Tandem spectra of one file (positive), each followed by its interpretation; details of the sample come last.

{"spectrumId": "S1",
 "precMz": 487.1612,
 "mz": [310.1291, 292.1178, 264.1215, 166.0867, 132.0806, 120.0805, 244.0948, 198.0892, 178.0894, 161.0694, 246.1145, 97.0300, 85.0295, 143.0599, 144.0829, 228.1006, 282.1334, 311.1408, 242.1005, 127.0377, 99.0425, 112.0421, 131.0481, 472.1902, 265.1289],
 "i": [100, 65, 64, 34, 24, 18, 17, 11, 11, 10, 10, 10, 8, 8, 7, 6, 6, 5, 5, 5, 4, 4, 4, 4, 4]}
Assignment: Low-mass fragments fit 166.0867 C9H12NO2+, 143.0599 C9H7N2+, 132.0806 C9H10N+, 120.0805 C8H10N+. Possible markers: 120.0805 (phenylalanine immonium). It comes off at 74 s.

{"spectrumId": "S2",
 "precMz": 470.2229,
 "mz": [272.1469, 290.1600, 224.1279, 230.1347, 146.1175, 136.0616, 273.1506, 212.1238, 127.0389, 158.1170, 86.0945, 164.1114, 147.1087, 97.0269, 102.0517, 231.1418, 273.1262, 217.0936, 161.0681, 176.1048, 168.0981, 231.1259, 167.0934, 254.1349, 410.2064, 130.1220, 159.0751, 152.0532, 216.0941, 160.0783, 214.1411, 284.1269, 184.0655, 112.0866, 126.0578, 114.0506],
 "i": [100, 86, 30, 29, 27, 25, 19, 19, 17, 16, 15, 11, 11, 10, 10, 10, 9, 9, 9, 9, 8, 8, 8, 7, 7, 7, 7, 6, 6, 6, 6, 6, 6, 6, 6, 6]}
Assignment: Losses from the precursor: C6H12O6 to 290.1600, C12H20O10 to 146.1175. Low-mass fragments fit 146.1175 C7H16NO2+, 127.0389 C6H7O3+. It comes off at 143 s.

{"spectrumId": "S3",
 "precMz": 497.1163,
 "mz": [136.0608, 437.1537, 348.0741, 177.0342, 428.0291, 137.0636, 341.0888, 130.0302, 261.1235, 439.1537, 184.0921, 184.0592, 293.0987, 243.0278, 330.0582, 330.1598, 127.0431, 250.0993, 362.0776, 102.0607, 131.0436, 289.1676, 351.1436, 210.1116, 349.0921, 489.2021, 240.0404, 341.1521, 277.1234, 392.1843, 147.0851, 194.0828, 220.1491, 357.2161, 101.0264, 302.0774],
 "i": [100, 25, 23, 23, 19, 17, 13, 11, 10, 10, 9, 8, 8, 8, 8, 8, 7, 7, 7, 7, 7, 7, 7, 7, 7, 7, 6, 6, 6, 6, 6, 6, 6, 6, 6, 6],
 "annotation": ["", "", "C15H15N3O5P+ loss of C3H7N3O4", "", "", "", "", "", "", "", "C4H14N3O5+", "", "", "", "", "", "", "", "", "", "", "", "", "", "", "", "", "", "C8H17N6O5+", "", "", "", "", "", "", ""]}
Assignment: Ion C18H22N6O9P+, likely [M+H]+ of C18H21N6O9P; structure open. It comes off at 151 s.
Possible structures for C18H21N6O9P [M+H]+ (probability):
2-Amino-3-hydroxy-4-methylbenzoyl-AMP, Cc1ccc(C(=O)OP(=O)(O)OCC2OC(n3cnc4c(N)ncnc43)C(O)C2O)c(N)c1O: 0.44
Cc1ncc(COP(=O)(O)OC2C(CO)OC(n3cnc4c(N)ncnc43)C2O)c(C=O)c1O: 0.03
not listed: 0.53

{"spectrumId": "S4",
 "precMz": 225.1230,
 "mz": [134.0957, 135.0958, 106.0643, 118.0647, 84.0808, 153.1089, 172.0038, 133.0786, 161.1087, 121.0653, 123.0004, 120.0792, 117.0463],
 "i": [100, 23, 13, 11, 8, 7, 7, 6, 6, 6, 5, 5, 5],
 "annotation": ["C9H12N+ loss of C2H5NO3", "", "C7H8N+ loss of C4H9NO3", "C8H8N+ loss of C3H9NO3", "C5H10N+ loss of C6H7NO3", "", "", "", "", "C8H9O+ loss of C3H8N2O2", "", "", ""]}
Assignment: Tentative composition C11H17N2O3+. It comes off at 157 s.

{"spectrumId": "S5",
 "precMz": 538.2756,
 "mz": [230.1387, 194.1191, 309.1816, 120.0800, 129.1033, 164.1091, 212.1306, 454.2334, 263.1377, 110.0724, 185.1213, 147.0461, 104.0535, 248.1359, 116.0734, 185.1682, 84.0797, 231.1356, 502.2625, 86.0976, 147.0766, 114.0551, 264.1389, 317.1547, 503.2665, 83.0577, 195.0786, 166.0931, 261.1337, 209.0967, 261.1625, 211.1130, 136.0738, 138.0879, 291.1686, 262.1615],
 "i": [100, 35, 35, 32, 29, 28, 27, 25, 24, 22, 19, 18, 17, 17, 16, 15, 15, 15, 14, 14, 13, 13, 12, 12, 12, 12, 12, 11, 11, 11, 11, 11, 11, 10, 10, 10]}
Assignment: Low-mass fragments fit 120.0800 C8H10N+, 114.0551 C5H8NO2+, 84.0797 C5H10N+. Possible markers: 120.0800 (phenylalanine immonium). It comes off at 218 s.

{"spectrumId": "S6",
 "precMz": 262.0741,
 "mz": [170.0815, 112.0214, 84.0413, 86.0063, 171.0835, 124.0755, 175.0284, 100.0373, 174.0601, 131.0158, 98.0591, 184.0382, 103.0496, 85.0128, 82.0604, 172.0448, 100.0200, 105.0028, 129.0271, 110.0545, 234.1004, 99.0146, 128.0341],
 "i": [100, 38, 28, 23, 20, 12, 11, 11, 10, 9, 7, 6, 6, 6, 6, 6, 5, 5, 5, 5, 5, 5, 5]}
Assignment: Low-mass fragments fit 170.0815 C8H12NO3+, 124.0755 C7H10NO+. Formula candidates: C10H16NO5S+ (53% of fragment height). It comes off at 227 s.

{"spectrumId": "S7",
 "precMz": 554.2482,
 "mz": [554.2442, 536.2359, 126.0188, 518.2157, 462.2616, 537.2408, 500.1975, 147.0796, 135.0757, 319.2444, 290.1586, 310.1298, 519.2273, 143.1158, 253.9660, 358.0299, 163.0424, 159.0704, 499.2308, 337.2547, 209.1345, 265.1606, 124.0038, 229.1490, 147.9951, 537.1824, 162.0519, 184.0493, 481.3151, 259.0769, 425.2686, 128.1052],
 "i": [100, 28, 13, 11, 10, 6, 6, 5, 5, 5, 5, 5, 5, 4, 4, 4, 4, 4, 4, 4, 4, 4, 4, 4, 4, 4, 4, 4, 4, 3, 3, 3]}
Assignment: Losses from the precursor: H2O to 536.2359. Low-mass fragments fit 126.0188 C5H4NO3+. It comes off at 251 s.

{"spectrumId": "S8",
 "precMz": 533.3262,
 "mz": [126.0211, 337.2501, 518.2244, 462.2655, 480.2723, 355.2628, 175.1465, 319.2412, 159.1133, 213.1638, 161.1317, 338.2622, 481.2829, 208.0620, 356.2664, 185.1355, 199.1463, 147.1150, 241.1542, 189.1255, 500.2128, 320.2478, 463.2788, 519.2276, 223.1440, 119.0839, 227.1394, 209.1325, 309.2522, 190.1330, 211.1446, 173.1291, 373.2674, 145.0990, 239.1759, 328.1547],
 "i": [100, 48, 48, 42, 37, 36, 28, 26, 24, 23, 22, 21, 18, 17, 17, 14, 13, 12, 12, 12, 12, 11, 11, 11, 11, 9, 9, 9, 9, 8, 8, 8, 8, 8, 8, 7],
 "annotation": ["C2H8NO3S+", "", "", "C26H40NO4S+ loss of H9NO3", "", "C24H35O2+ loss of C2H14N2O5S", "", "", "C7H15N2O2+", "C16H21+", "C12H17+", "", "C26H43NO5S+•", "C13H8N2O+•", "", "C11H21S+", "", "", "C12H21N2O3+", "", "", "", "", "", "C12H19N2O2+", "", "C11H19N2O3+", "C16H17+", "C18H33N2O2+", "", "C11H19N2O2+", "", "", "", "C13H23N2O2+", ""]}
Assignment: Ion C26H49N2O7S+, likely [M+NH4]+ of C26H45NO7S; structure open. Likely class: Steroids and steroid derivatives. It comes off at 253 s.
Possible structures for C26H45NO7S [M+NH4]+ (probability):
taurohyocholic acid, CC(CCC(=O)NCCS(=O)(=O)O)C1CCC2C3C(O)C(O)C4CC(O)CCC4(C)C3CCC12C: 0.27
CC(CCC(=O)NCCS(=O)(=O)O)C1CCC2C3(O)CCC4CC(O)CCC4(C)C3CC(O)C12C: 0.05
CC(CCC(=O)NCCS(=O)(=O)O)C1CCC2(O)C3C(O)CC4CC(O)CCC4(C)C3CCC12C: 0.04
not listed: 0.64

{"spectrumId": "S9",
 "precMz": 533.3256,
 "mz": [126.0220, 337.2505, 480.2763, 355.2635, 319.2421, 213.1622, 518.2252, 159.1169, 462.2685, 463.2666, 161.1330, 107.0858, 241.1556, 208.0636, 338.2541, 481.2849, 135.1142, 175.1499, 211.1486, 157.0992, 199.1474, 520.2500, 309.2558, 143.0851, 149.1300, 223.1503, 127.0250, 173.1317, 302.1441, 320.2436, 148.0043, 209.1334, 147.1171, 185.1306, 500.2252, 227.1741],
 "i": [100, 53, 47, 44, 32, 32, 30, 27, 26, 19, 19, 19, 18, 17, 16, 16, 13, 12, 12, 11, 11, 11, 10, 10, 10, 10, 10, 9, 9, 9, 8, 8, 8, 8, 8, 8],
 "annotation": ["C2H8NO3S+", "", "C26H42NO5S+ loss of 2 H2O + NH3", "C24H35O2+ loss of C2H14N2O5S", "", "C16H21+", "", "C12H15+", "C26H40NO4S+ loss of H9NO3", "", "C12H17+", "C8H11+", "", "C7H14NO4S+", "", "C26H43NO5S+•", "", "", "C16H19+", "", "C15H19+", "", "C23H33+", "C11H11+", "", "C14H23S+", "", "C13H17+", "", "", "", "", "C11H15+", "", "", "C12H23N2O2+"]}
Assignment: [M+NH4]+ of C26H45NO7S; probably taurohyocholic acid, CC(CCC(=O)NCCS(=O)(=O)O)C1CCC2C3C(O)C(O)C4CC(O)CCC4(C)C3CCC12C or a near isomer. Likely class: Steroids and steroid derivatives. It comes off at 254 s.
Possible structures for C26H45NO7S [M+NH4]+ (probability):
taurohyocholic acid, CC(CCC(=O)NCCS(=O)(=O)O)C1CCC2C3C(O)C(O)C4CC(O)CCC4(C)C3CCC12C: 0.17
CC(CCC(=O)NCCS(=O)(=O)O)C1CCC2C3(O)CCC4CC(O)CCC4(C)C3CC(O)C12C: 0.06
not listed: 0.77

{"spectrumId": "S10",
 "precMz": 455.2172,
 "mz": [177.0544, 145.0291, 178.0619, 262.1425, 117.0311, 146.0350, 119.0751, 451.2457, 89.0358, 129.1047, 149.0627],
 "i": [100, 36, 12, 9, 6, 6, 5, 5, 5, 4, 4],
 "annotation": ["C10H9O3+", "", "C10H10O3+•", "C15H20NO3+ loss of C10H11NO3", "", "", "", "", "", "", ""]}
Assignment: Ion C25H31N2O6+, likely [M+H]+ of C25H30N2O6; structure open. This scan alone may not settle the call. It comes off at 272 s.
Possible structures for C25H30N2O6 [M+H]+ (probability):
COc1cc(C=CC(=O)CC(=O)C=Cc2ccc(OCCN)c(OC)c2)ccc1OCCN: 0.07
COc1cc(C=CC(=O)N(C)CCCN(C)C(=O)C=Cc2ccc(O)c(OC)c2)ccc1O: 0.03
not listed: 0.90

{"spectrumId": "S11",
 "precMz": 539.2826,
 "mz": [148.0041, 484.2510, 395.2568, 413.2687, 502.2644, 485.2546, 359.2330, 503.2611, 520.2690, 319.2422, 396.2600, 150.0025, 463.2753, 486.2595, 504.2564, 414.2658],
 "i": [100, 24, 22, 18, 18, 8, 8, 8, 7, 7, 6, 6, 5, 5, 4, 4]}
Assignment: [M+Na]+ of C26H45NO7S; probably Taurocholic acid, CC(CCC(=O)NCCS(=O)(=O)O)C1CCC2C3C(O)CC4CC(O)CCC4(C)C3CC(O)C12C or a near isomer. Likely class: Steroids and steroid derivatives. The selected precursor is its M+1 isotope peak. It comes off at 274 s.

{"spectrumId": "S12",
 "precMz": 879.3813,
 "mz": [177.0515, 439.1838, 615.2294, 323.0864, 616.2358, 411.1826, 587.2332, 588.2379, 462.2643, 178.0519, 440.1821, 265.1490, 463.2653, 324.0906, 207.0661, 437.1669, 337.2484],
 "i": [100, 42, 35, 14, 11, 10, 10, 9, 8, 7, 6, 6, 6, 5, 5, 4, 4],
 "annotation": ["", "C24H27N2O6+", "", "", "C31H38NO12+", "", "C28H35N4O10+", "C37H34NO6+", "", "", "", "C9H21N4O5+", "", "", "C12H7N4+", "", "C19H33N2O3+"]}
Assignment: Ion C48H55N4O12+, likely [M+H]+ of C48H54N4O12; structure open. It comes off at 279 s.

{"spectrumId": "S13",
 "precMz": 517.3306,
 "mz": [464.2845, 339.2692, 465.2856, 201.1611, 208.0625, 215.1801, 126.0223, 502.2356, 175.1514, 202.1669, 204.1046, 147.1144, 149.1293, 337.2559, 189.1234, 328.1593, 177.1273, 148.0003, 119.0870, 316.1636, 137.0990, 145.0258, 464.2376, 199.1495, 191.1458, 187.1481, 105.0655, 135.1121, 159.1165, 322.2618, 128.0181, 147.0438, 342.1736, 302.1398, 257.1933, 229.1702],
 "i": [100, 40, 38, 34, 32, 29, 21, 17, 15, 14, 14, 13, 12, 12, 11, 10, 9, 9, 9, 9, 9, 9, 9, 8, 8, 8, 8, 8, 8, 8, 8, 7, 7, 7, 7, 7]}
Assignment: Composition C26H49N2O6S+; not identified further. It comes off at 302 s.

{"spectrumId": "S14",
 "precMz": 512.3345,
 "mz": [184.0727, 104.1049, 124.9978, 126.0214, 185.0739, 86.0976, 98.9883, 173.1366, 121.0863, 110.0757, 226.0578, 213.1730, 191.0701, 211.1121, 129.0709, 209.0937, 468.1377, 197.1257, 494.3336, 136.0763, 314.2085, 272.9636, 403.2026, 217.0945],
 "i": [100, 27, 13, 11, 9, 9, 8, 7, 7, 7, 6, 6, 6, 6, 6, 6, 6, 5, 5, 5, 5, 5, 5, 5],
 "annotation": ["C5H15NO4P+", "", "", "", "", "", "", "", "C5H13O3+", "", "", "", "C11H11O3+", "C15H15O+", "", "C8H18O4P+", "", "", "", "C8H10NO+", "C13H33NO5P+ loss of C11H18O3", "", "", ""]}
Assignment: Ion C24H51NO8P+, likely [M+H]+ of C24H50NO8P; structure open. Likely class: Glycerophospholipids. It comes off at 313 s.

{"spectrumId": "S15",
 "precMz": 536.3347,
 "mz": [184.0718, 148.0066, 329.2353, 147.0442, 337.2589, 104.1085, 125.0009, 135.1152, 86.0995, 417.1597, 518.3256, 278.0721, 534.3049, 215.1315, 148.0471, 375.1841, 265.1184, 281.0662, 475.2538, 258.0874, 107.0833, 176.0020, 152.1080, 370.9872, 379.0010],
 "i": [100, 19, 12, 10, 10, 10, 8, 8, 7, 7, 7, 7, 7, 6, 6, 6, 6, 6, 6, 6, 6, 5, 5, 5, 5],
 "annotation": ["C9H12O4+•", "", "", "C9H7O2+", "", "", "", "", "", "", "C26H49NO7P+ loss of H2O", "", "", "", "", "", "C11H22O5P+", "", "", "C11H17NO4P+", "", "", "", "", ""]}
Assignment: Tentative composition C26H51NO8P+. Likely class: Glycerophospholipids. It comes off at 313 s.

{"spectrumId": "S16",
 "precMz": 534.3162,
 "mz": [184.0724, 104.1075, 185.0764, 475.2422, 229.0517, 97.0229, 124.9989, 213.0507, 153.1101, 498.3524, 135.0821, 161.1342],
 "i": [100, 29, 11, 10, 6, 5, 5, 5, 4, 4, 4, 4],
 "annotation": ["C5H15NO4P+", "C5H14NO+", "", "C23H40O8P+ loss of C3H9N", "", "", "C2H6O4P+", "C6H14O6P+", "", "", "", ""]}
Assignment: Tentative composition C26H49NO8P+. Likely class: Glycerophospholipids. It comes off at 333 s.

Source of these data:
Source: Mus musculus
Instrument: maXis
Health: healthy
Background: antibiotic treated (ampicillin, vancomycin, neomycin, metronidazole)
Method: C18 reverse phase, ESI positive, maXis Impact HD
Material: stomach
Extract: methanol-water (7:3)
Treatment: gavage of Glycocholic acid
Data set: Antibiotic Mice All Tissue
Keywords: Antibiotics, Bile Acids, Mice tissue
MassIVE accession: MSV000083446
